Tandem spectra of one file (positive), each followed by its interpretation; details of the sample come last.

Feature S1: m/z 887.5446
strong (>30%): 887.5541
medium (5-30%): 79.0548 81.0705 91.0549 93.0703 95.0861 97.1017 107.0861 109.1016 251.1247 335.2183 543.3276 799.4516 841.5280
Fragments with one fitting formula: 109.1016 C8H13+, 107.0861 C8H11+, 97.1017 C7H13+, 95.0861 C7H11+, 93.0703 C7H9+, 91.0549 C7H7+, 79.0548 C6H7+. Commonly read as 91.0549 (benzyl or tropylium), though other structures fit. Retention time: 13.6 min.

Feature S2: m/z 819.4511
strong (>30%): 81.0709 [C6H9+] 95.0861 [C7H11+] 109.1015 [C8H13+] 185.0425 [C6H10NaO5+] 269.0639 [C10H14NaO7+] 299.0734 [C11H16NaO8+] 343.0640 [C12H16NaO10+] 361.0738 [C12H18NaO11+]
medium (5-30%): 79.0550 [C6H7+] 93.0704 [C7H9+] 97.1015 [C7H13+] 125.0963 [C8H13O+] 140.0683 281.0626 [C11H14NaO7+]
Ion formula probably C42H68NaO14+. This scan alone may not settle the call. Estimated probability 0.81. Retention time: 13.6 min.
Possible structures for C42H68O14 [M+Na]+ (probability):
  Soyasaponin III, CC1(C)CC(O)C2(C)CCC3(C)C(=CCC4C5(C)CCC(OC6OC(C(=O)O)C(O)C(O)C6OC6OC(CO)C(O)C(O)C6O)C(C)(CO)C5CCC43C)C2C1 (21%)
  CC1(C)CC2C3=CCC4C5(C)CCC(OC6OC(C(=O)O)C(O)C(O)C6OC6OC(CO)C(O)C(O)C6O)C(C)(CO)C5CCC4(C)C3(C)CCC2(C)CC1O (3%)
  other (76%)

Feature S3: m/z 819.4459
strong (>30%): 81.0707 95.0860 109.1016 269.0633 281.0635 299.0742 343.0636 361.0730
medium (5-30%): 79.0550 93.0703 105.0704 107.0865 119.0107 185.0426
Fragments with one fitting formula: 109.1016 C8H13+, 105.0704 C8H9+, 95.0860 C7H11+, 93.0703 C7H9+. Retention time: 13.6 min.

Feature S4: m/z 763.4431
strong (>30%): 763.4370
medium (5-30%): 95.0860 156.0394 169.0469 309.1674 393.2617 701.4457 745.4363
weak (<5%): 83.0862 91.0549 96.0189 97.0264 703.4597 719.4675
Fragments with one fitting formula: 95.0860 C7H11+. Retention time: 13.7 min.

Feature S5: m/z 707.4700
strong (>30%): 81.0704 [C6H9+] 93.0705 [C7H9+] 95.0861 [C7H11+] 107.0859 [C8H11+] 109.1016 [C8H13+] 121.1015 [C9H13+] 123.0809 [C8H11O+] 125.0963 [C8H13O+] 149.0962 [C10H13O+] 167.1067 [C10H15O2+] 265.1797 [C16H25O3+]
medium (5-30%): 135.0805 [C9H11O+] 137.0961 [C9H13O+] 159.1166 [C12H15+]
Composition C40H67O10+; not identified further. Estimated probability 0.93. Retention time: 13.7 min.
Possible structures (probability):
  Nigericin, COC1CC(CC2CCC(C)C(C(C)C(=O)O)O2)OC2(OC(C)(C3CCC(C)(C4OC(C5OC(O)(CO)C(C)CC5C)CC4C)O3)CC2C)C1C as [M+H-H2O]+ (30%)
  COC1CC(CC2CCC(C)C(C(C)C(=O)O)O2)OC2(OC(C)(C3CCC(C)(C4OC(C5OC(C=O)C(C)CC5C)CC4C)O3)CC2C)C1C as [M+H]+ (14%)
  Abierixin, COC1CC(CC(O)CCC(C)C=C(C)C(=O)O)OC2(OC(C)(C3CCC(C)(C4OC(C5OC(O)(CO)C(C)CC5C)CC4C)O3)CC2C)C1C as [M+H-H2O]+ (5%)
  other (51%)

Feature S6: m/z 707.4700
strong (>30%): 81.0705 [C6H9+] 93.0705 [C7H9+] 95.0861 [C7H11+] 103.0135 107.0859 [C8H11+] 109.1016 [C8H13+] 121.1015 [C9H13+] 123.0809 [C8H11O+] 125.0962 [C8H13O+] 149.0961 [C10H13O+] 167.1067 [C10H15O2+] 265.1796 [C16H25O3+] 467.2013 525.2436
Composition C40H67O10+; not identified further. Estimated probability 0.93. Retention time: 13.7 min.
Possible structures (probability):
  Nigericin, COC1CC(CC2CCC(C)C(C(C)C(=O)O)O2)OC2(OC(C)(C3CCC(C)(C4OC(C5OC(O)(CO)C(C)CC5C)CC4C)O3)CC2C)C1C as [M+H-H2O]+ (30%)
  COC1CC(CC2CCC(C)C(C(C)C(=O)O)O2)OC2(OC(C)(C3CCC(C)(C4OC(C5OC(C=O)C(C)CC5C)CC4C)O3)CC2C)C1C as [M+H]+ (14%)
  Abierixin, COC1CC(CC(O)CCC(C)C=C(C)C(=O)O)OC2(OC(C)(C3CCC(C)(C4OC(C5OC(O)(CO)C(C)CC5C)CC4C)O3)CC2C)C1C as [M+H-H2O]+ (5%)
  other (51%)

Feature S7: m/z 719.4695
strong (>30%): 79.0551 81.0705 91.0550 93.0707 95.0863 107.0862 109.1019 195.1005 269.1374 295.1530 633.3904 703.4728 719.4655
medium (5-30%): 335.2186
Fragments with one fitting formula: 107.0862 C8H11+. Retention time: 13.8 min.

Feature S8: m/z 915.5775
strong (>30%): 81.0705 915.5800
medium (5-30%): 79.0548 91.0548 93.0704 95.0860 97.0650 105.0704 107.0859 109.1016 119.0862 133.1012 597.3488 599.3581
Fragments with one fitting formula: 133.1012 C10H13+, 119.0862 C9H11+, 109.1016 C8H13+, 107.0859 C8H11+, 105.0704 C8H9+, 97.0650 C6H9O+, 95.0860 C7H11+, 93.0704 C7H9+, 91.0548 C7H7+, 79.0548 C6H7+. Commonly read as 91.0548 (benzyl or tropylium), though other structures fit. Retention time: 13.8 min.

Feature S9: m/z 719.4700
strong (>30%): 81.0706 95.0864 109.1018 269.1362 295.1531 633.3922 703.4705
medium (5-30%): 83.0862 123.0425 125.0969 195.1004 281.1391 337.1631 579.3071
Fragments with one fitting formula: 109.1018 C8H13+. Retention time: 13.8 min.

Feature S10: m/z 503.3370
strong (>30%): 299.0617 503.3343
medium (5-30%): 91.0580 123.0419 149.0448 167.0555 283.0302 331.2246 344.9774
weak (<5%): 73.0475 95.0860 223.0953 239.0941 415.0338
Reads as siloxane background ion. Estimated probability 0.95. Retention time: 13.8 min.

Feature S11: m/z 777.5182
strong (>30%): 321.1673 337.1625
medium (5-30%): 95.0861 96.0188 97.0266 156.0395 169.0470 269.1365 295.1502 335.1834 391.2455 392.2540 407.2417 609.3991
Fragments with one fitting formula: 95.0861 C7H11+. Retention time: 13.9 min.

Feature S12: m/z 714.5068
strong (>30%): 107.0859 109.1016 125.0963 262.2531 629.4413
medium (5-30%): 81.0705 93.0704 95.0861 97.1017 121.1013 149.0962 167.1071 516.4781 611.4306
Candidate ion formulas, none certain: C39H73NO8P+, score 0.76. Top candidate: [M+H]+ of C39H72NO8P. If C39H73NO8P+: assigned ions: 516.4781 C34H62NO2+, 262.2531 C18H32N+, 167.1071 C10H15O2+, 149.0962 C10H13O+, 125.0963 C8H13O+, 121.1013 C9H13+, 109.1016 C8H13+, 107.0859 C8H11+, 97.1017 C7H13+, 95.0861 C7H11+, 93.0704 C7H9+, 81.0705 C6H9+. Retention time: 14.0 min.

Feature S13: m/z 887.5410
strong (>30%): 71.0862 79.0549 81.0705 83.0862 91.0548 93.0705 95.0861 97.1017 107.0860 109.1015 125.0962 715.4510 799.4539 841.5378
Losses from the precursor: CH2O2 to 841.5378. Fragments with one fitting formula: 125.0962 C8H13O+, 109.1015 C8H13+, 107.0860 C8H11+, 97.1017 C7H13+, 95.0861 C7H11+, 93.0705 C7H9+, 91.0548 C7H7+. Commonly read as 91.0548 (benzyl or tropylium), though other structures fit. Retention time: 14.0 min.

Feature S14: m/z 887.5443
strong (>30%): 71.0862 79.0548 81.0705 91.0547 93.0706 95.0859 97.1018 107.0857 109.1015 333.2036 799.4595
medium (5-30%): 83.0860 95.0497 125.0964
Fragments with one fitting formula: 125.0964 C8H13O+, 109.1015 C8H13+, 107.0857 C8H11+, 97.1018 C7H13+, 95.0859 C7H11+, 95.0497 C6H7O+, 91.0547 C7H7+, 83.0860 C6H11+, 81.0705 C6H9+, 79.0548 C6H7+. Commonly read as 91.0547 (benzyl or tropylium), though other structures fit. Retention time: 14.0 min.

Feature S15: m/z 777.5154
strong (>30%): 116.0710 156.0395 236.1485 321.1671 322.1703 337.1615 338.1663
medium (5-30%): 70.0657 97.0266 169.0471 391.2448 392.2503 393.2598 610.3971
Fragments with one fitting formula: 116.0710 C5H10NO2+, 70.0657 C4H8N+. Commonly read as 70.0657 (proline immonium), though other structures fit. Retention time: 14.1 min.

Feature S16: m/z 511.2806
strong (>30%): 81.0705 [C6H9+] 95.0861 [C7H11+] 100.0397 [C4H6NO2+] 109.1015 [C8H13+] 121.1013 [C9H13+] 123.0419 159.1166 [C12H15+] 350.3052 352.1907 [C22H26NO3+] 420.2165 [C26H30NO4+ loss of C3H9NO2] 438.2280 [C26H32NO5+ loss of C3H7NO] 475.2593 [C29H35N2O4+ loss of 2 H2O] 493.2677 511.2741
C29H39N2O6+; most likely C29H38N2O6 as [M+H]+. No structure assigned. Estimated probability 0.92. Retention time: 14.1 min.

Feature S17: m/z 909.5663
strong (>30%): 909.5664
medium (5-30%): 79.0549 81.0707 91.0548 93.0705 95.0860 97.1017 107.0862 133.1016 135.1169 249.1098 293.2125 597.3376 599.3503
Fragments with one fitting formula: 135.1169 C10H15+, 133.1016 C10H13+, 107.0862 C8H11+, 97.1017 C7H13+, 95.0860 C7H11+, 93.0705 C7H9+, 91.0548 C7H7+. Commonly read as 91.0548 (benzyl or tropylium), though other structures fit. Retention time: 14.1 min.

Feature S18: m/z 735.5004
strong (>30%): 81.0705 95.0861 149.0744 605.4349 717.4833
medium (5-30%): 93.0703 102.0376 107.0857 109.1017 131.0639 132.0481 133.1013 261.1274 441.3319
Fragments with one fitting formula: 133.1013 C10H13+, 109.1017 C8H13+, 107.0857 C8H11+, 95.0861 C7H11+, 93.0703 C7H9+, 81.0705 C6H9+. Retention time: 14.5 min.

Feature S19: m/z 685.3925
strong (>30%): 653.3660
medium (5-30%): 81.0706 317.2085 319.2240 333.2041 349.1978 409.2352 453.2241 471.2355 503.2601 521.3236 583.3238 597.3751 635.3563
Losses from the precursor: CH4O to 653.3660. Retention time: 14.5 min.

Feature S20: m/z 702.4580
strong (>30%): 81.0705 [C6H9+] 95.0862 [C7H11+] 97.1019 [C7H13+] 107.0861 [C8H11+] 109.1014 [C8H13+] 211.0575 534.3483 602.3748 640.4573 [C39H62NO6+ loss of CH2O3] 670.3365 700.4481
medium (5-30%): 109.0654 [C7H9O+] 559.2825 560.2961
Ion formula probably C40H64NO9+. This scan alone may not settle the call. Estimated probability 0.80. Retention time: 14.6 min.

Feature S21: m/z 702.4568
strong (>30%): 79.0547 [C6H7+] 81.0704 [C6H9+] 93.0703 [C7H9+] 95.0860 [C7H11+] 109.1016 [C8H13+] 139.0761 [C8H11O2+] 232.0612 [C12H10NO4+] 450.2514 560.2891 601.3685 602.3729 642.4393 [C38H60NO7+ loss of C2H4O2] 670.3448 700.4489
Ion formula probably C40H64NO9+. Estimated probability 0.81. Retention time: 14.6 min.

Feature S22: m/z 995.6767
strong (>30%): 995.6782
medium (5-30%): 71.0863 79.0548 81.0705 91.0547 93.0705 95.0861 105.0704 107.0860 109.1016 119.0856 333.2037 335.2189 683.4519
Fragments with one fitting formula: 119.0856 C9H11+, 109.1016 C8H13+, 107.0860 C8H11+, 105.0704 C8H9+, 95.0861 C7H11+, 93.0705 C7H9+, 91.0547 C7H7+, 79.0548 C6H7+. Commonly read as 91.0547 (benzyl or tropylium), though other structures fit. Retention time: 14.8 min.

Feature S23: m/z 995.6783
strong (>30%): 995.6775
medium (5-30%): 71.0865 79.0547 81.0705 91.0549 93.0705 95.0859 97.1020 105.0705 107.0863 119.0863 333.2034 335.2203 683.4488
Fragments with one fitting formula: 105.0705 C8H9+, 95.0859 C7H11+, 93.0705 C7H9+, 81.0705 C6H9+, 79.0547 C6H7+. Retention time: 14.8 min.

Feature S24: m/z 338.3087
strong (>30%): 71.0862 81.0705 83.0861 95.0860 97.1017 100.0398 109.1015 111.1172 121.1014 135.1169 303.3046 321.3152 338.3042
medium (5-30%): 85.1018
Fragments with one fitting formula: 135.1169 C10H15+, 121.1014 C9H13+, 111.1172 C8H15+, 109.1015 C8H13+, 100.0398 C4H6NO2+, 97.1017 C7H13+, 95.0860 C7H11+, 85.1018 C6H13+, 83.0861 C6H11+, 81.0705 C6H9+. Retention time: 14.8 min.

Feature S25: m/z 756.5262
strong (>30%): 107.0860 [C8H11+] 123.0806 [C8H11O+] 125.0964 [C8H13O+] 149.0963 [C10H13O+] 153.0910 [C9H13O2+] 167.1067 [C10H15O2+] 185.1174 [C10H17O3+] 671.4536 [C40H63O8+ loss of CH11NO3]
medium (5-30%): 95.0860 [C7H11+] 109.1015 [C8H13+] 135.0806 [C9H11O+] 265.1799 [C16H25O3+] 689.4649 [C40H65O9+ loss of CH9NO2] 756.5312 [precursor]
C41H74NO11+; most likely C41H70O11 as [M+NH4]+. No structure assigned. Estimated probability 1.00. Retention time: 14.9 min.
Possible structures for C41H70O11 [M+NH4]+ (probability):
  COC1CC(CC2CCC(C)C(C(C)C(=O)O)O2)OC2(OC(C)(C3CCC(C)(C4OC(C5OC(CO)(OC)C(C)CC5C)CC4C)O3)CC2C)C1C (8%)
  COCC1(O)OC(C2CC(C)C(C3(C)CCC(C4(C)CC(C)C5(OC(CC6CCC(C)C(C(C)C(=O)O)O6)CC(OC)C5C)O4)O3)O2)C(C)CC1C (4%)
  COC(=O)C(C)C1OC(CC2CC(OC)C(C)C3(O2)OC(C)(C2CCC(C)(C4OC(C5OC(O)(CO)C(C)CC5C)CC4C)O2)CC3C)CCC1C (in silico) (4%)
  COC1CC(CC(O)CCC(C)C=C(C)C(=O)O)OC2(OC(C)(C3CCC(C)(C4OC(C5OC(OC)(OC)C(C)CC5C)CC4C)O3)CC2C)C1C (4%)
  other (80%)

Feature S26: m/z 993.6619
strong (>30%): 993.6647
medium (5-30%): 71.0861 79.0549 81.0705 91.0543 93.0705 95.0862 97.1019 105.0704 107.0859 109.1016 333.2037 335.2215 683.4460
Fragments with one fitting formula: 109.1016 C8H13+, 107.0859 C8H11+, 105.0704 C8H9+, 93.0705 C7H9+, 91.0543 C7H7+, 81.0705 C6H9+, 71.0861 C5H11+. Commonly read as 91.0543 (benzyl or tropylium), though other structures fit. Retention time: 14.9 min.

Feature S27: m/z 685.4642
strong (>30%): 685.4659 [precursor]
medium (5-30%): 81.0705 [C6H9+] 95.0861 [C7H11+] 109.1016 [C8H13+] 405.2247 [C21H34NaO6+] 513.3563 [C30H50NaO5+] 653.3666
weak (<5%): 79.0548 [C6H7+] 93.0706 [C7H9+] 195.0995 [C9H16NaO3+] 347.1825 [C18H28NaO5+] 471.2376 503.2627 [C26H40NaO8+] 635.3541
Composition C39H66NaO8+; not identified further. Estimated probability 0.93. Retention time: 14.9 min.

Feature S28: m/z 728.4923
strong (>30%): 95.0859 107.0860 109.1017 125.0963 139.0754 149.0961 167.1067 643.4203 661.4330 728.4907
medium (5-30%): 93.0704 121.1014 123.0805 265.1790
Fragments with one fitting formula: 149.0961 C10H13O+, 125.0963 C8H13O+, 123.0805 C8H11O+, 121.1014 C9H13+, 109.1017 C8H13+, 107.0860 C8H11+, 95.0859 C7H11+, 93.0704 C7H9+. Retention time: 15.0 min.

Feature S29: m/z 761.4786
strong (>30%): 729.4550 [C40H66NaO10+ loss of CH4O] 761.4722
medium (5-30%): 237.1096 [C11H18NaO4+] 685.4645 [C39H66NaO8+ loss of C2H4O3] 701.5465
weak (<5%): 483.3067
[M+Na]+ of C41H70O11; a weak lead is COC1CC(CC2CCC(C)C(C(C)C(=O)O)O2)OC2(OC(C)(C3CCC(C)(C4OC(C5OC(CO)(OC)C(C)CC5C)CC4C)O3)CC2C)C1C or something close to it. Estimated probability 0.51. Retention time: 15.1 min.
Possible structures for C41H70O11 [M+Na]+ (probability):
  COC1CC(CC2CCC(C)C(C(C)C(=O)O)O2)OC2(OC(C)(C3CCC(C)(C4OC(C5OC(CO)(OC)C(C)CC5C)CC4C)O3)CC2C)C1C (9%)
  COC1CC(CC2CCC(C)C(C(C)C(=O)O)O2)OC2(OC(C)(C3CCC(C)(C4OC(C5OC(OC)(OC)C(C)CC5C)CC4C)O3)CC2C)C1C (in silico) (4%)
  other (87%)

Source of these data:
Species: Streptomyces clavuligerus
Instrument: Q Exactive
Study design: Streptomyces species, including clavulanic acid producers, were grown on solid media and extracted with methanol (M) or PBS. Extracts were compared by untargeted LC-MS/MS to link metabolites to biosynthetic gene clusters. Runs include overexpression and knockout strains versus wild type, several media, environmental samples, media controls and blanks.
Genotype: nocE overexpression
Extract: methanol
Dataset: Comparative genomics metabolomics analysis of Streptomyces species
